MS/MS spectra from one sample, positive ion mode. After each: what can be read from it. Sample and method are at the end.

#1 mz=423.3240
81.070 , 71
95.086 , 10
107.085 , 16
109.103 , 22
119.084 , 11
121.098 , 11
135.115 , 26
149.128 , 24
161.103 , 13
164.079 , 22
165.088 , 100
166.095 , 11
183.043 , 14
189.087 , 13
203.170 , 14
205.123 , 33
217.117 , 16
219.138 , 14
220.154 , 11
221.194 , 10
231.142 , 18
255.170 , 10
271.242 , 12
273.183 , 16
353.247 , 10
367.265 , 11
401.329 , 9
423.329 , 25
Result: Ion formula C29H43O2+; adduct and structure open. Some main peaks are unassigned, so the spectrum may be mixed. It comes off at 11.9 min.

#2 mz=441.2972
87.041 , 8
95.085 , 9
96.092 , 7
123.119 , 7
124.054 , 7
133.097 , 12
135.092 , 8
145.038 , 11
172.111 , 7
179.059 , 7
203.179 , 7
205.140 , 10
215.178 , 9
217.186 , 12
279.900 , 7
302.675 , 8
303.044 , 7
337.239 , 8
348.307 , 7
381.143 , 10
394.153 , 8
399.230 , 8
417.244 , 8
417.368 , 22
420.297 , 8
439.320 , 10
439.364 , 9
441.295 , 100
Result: Best ion formula, uncertain: C26H42NaO4+. Another ion of the same compound would help confirm this. It comes off at 12.0 min.

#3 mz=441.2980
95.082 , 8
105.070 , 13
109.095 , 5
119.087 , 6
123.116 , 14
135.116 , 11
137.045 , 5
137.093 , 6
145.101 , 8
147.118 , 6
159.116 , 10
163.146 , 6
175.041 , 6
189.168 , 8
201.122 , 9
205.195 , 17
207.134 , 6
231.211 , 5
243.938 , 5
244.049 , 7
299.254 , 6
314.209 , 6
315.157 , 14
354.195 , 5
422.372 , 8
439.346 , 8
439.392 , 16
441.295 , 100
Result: Fragments with one fitting formula: 163.146 C12H19+, 159.116 C12H15+, 145.101 C11H13+, 137.045 C5H5N4O+, 135.116 C10H15+, 123.116 C9H15+, 105.070 C8H9+. It comes off at 12.0 min.

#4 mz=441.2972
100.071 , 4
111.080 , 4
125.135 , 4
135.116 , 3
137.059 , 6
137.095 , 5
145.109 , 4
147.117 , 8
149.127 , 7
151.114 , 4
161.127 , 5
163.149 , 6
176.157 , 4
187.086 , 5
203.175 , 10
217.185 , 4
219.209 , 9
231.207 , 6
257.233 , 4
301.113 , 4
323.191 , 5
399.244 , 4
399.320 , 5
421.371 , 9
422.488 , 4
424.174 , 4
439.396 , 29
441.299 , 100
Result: Fragments with one fitting formula: 149.127 C6H17N2O2+, 147.117 C11H15+, 137.095 C9H13O+, 135.116 C10H15+, 111.080 C7H11O+. It comes off at 12.0 min.

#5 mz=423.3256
81.072 , 23
83.085 , 10 [C6H11+]
95.086 , 22 [C7H11+]
109.099 , 9
119.088 , 13
121.101 , 15 [C9H13+]
135.119 , 9
137.131 , 17 [C10H17+]
149.022 , 10
151.149 , 8
163.151 , 11
165.062 , 9
165.091 , 100 [C10H13O2+]
166.094 , 8
168.138 , 9
203.178 , 9 [C15H23+]
205.120 , 27 [C13H17O2+]
229.124 , 8
231.137 , 20 [C15H19O2+]
243.127 , 11
259.246 , 10
273.182 , 17
366.294 , 9
386.180 , 10
421.175 , 8
421.238 , 9
421.363 , 78
423.327 , 27 [C29H43O2+ precursor]
Result: Ion formula C29H43O2+; adduct and structure open. This scan alone may not settle the call. It comes off at 12.0 min.
Candidates, with the chance of each: Vatiquinone, CC(C)=CCCC(C)=CCCC(C)=CCCC(C)(O)CCC1=C(C)C(=O)C(C)=C(C)C1=O as [M+H-H2O]+ 0.30; CC(C)=CCCC(C)=CC=CC(C)=CCCC1(C)CCc2c(C)c(O)c(C)c(C)c2O1 as [M+H]+ 0.15; other 0.55

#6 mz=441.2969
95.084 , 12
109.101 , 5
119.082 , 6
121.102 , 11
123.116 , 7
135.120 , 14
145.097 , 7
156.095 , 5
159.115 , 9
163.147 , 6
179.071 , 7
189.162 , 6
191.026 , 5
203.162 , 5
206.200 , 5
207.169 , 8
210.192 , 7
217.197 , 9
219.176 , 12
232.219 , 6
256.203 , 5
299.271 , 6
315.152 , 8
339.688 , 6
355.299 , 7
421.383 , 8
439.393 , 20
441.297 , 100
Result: Best ion formula, uncertain: C26H42NaO4+. Another ion of the same compound would help confirm this. It comes off at 12.0 min.

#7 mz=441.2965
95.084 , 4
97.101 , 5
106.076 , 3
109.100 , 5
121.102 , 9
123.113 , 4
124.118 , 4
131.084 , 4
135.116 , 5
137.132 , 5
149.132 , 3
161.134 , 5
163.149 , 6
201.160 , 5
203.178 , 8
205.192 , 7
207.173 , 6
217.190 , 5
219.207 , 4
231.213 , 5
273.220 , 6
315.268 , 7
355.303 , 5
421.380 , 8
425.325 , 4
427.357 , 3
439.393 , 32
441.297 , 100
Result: Best ion formula, uncertain: C26H42NaO4+. Another ion of the same compound would help confirm this. It comes off at 12.0 min.

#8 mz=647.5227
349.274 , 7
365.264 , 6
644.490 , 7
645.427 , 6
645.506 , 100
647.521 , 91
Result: Best ion formula, uncertain: C40H71O6+. It comes off at 12.0 min.

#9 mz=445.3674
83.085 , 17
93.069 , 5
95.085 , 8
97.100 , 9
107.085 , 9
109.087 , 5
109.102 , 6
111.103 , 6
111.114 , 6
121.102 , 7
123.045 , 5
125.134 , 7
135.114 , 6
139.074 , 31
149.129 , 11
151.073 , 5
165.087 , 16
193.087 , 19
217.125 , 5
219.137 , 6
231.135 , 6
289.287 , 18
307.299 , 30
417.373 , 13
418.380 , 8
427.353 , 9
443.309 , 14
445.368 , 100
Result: Best ion formula, uncertain: C29H49O3+. This scan alone may not settle the call. It comes off at 12.1 min.

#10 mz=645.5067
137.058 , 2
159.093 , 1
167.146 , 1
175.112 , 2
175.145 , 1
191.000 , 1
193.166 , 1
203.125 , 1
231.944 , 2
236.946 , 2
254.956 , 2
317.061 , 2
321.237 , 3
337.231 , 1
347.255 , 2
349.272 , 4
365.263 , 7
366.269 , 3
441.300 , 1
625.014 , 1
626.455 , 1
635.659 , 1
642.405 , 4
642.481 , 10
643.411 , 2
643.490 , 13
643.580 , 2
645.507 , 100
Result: Best ion formula, uncertain: C40H69O6+. It comes off at 12.1 min.

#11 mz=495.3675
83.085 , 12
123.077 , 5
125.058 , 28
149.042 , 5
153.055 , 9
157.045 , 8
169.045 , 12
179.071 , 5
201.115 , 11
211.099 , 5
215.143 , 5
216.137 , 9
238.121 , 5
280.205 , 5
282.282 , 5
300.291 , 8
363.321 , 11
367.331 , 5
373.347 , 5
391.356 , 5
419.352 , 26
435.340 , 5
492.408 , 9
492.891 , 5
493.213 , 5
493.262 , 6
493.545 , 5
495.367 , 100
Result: Fragments with one fitting formula: 83.085 C6H11+. It comes off at 12.1 min.

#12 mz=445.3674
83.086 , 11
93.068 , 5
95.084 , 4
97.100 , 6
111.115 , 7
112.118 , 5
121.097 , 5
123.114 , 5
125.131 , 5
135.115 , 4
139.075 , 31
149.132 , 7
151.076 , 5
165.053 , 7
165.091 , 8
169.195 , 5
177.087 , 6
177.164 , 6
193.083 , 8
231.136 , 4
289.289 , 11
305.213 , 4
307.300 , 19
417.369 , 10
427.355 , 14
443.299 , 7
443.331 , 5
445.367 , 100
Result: Best ion formula, uncertain: C29H49O3+. It comes off at 12.1 min.

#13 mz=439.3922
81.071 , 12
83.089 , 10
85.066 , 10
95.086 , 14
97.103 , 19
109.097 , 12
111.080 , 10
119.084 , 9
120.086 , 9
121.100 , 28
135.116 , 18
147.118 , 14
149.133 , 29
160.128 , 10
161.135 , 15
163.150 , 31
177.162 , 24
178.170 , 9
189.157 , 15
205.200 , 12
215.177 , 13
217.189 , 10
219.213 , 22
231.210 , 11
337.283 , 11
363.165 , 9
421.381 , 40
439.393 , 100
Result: Ion formula C31H51O+; adduct and structure open. It comes off at 12.1 min.

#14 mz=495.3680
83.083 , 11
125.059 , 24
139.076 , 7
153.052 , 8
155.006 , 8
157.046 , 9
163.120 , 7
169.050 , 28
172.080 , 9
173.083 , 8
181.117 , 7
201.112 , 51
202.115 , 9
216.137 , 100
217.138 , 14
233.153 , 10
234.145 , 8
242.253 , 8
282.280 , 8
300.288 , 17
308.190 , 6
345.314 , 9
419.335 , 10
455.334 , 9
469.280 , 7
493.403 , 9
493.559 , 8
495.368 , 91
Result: Best ion formula, uncertain: C29H51O6+. This scan alone may not settle the call. It comes off at 12.1 min.

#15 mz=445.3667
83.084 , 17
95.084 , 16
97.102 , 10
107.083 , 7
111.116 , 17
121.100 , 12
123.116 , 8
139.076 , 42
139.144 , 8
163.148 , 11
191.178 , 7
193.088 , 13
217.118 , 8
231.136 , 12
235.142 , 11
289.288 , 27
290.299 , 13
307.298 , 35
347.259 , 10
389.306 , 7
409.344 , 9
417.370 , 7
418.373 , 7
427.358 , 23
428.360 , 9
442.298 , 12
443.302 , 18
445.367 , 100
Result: Best ion formula, uncertain: C29H49O3+. It comes off at 12.1 min.

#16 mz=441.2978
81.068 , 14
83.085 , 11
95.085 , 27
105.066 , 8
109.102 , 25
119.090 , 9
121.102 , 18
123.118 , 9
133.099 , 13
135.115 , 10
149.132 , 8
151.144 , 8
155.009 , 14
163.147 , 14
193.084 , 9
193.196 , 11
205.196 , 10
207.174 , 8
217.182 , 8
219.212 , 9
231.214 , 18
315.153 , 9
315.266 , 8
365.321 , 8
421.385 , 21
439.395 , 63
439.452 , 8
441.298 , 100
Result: Best ion formula, uncertain: C26H42NaO4+. Another ion of the same compound would help confirm this. It comes off at 12.1 min.

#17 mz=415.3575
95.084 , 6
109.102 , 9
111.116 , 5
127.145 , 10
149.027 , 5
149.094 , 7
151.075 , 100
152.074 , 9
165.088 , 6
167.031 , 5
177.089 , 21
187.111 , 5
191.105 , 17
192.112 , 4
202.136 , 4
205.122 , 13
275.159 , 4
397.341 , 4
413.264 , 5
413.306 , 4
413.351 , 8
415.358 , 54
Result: Formula candidates: C28H47O2+ (score 0.30, explains 36%). Fragments with one fitting formula: 151.075 C9H11O2+, 111.116 C8H15+. It comes off at 12.1 min.

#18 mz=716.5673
87.044 , 5 [C4H7O2+]
252.267 , 22 [C17H34N+]
253.271 , 5
264.267 , 100 [C18H34N+]
265.272 , 17
282.278 , 17 [C18H36NO+]
306.278 , 9 [C20H36NO+]
506.494 , 7
518.492 , 25 [C34H64NO2+]
519.498 , 7
536.505 , 51
537.504 , 13
554.515 , 7
698.477 , 5
698.559 , 91
699.562 , 36
700.560 , 8
716.561 , 4 [C40H78NO9+ precursor]
Result: Ion C40H78NO9+, likely [M+H]+ of C40H77NO9; structure open. Likely class: Sphingolipids. This scan alone may not settle the call. It comes off at 12.1 min.

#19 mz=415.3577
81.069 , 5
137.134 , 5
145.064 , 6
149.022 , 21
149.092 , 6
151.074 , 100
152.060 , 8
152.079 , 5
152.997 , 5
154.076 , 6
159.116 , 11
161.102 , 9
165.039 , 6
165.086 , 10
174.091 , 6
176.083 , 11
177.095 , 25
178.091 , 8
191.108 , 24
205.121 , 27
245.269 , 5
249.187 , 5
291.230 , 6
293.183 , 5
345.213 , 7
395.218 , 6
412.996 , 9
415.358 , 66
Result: Formula candidates: C28H47O2+ (score 0.19, explains 33%). Fragments with one fitting formula: 159.116 C12H15+, 81.069 C6H9+. It comes off at 12.1 min.

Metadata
Sample origin: Mus musculus
Instrument: maXis
Material: feces
Treatment: control with PIC
Dataset: CalTech murine model autism study
